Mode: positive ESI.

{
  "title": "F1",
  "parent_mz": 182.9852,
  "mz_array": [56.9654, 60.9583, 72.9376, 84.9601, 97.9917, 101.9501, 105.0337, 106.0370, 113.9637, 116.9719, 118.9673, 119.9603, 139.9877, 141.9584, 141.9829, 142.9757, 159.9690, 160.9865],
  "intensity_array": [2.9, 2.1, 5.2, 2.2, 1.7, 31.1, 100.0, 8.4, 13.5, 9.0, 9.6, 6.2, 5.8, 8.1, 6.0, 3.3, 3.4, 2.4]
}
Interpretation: Likely inorganic or metal-containing ion. (p = 0.65). RT 22.0 min.

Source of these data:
Sample origin: Nelumbo nucifera
MS platform: Q Exactive
Study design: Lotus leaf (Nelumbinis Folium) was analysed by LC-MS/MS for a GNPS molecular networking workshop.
Run details: material: leaf; method: Q Exactive
Title: Workshop molecular network
Repository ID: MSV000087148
